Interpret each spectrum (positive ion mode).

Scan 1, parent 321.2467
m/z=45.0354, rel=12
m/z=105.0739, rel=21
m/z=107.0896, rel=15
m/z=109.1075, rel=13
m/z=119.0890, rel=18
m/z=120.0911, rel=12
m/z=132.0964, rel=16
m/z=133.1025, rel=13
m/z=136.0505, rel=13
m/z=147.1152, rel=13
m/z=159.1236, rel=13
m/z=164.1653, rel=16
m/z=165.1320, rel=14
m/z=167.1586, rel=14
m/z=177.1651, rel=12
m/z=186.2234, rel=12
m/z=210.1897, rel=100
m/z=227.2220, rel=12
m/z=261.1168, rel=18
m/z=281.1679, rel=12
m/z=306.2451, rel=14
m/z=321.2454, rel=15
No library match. No formula scored well. RT 9.8 min.

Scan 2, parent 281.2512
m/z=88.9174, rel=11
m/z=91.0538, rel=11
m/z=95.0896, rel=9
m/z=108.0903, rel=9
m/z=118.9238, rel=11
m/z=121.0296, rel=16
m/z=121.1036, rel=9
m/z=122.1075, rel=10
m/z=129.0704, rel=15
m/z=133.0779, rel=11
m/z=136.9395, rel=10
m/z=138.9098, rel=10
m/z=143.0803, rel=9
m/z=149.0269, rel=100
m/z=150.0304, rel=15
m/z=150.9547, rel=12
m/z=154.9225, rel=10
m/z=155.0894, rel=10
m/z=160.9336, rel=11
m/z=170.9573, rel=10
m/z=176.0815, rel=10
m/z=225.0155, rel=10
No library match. No formula scored well. RT 9.9 min.

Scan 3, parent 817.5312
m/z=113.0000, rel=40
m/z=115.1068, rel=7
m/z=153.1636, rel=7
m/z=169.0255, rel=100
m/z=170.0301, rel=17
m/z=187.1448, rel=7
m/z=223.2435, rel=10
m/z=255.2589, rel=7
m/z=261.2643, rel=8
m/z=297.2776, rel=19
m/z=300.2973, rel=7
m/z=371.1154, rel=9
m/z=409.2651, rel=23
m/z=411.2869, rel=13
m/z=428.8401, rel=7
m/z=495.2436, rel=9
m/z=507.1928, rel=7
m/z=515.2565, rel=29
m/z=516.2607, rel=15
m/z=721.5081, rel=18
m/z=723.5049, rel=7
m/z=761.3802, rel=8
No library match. No formula scored well. Low-mass fragments fit 153.1636 C11H21+. RT 10.0 min.

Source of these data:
Source: Homo sapiens
Acquired on: maXis
Study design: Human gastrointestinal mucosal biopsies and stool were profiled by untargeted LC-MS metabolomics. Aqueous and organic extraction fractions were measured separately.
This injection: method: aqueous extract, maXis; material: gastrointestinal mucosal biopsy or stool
Dataset: Human dataset
Repository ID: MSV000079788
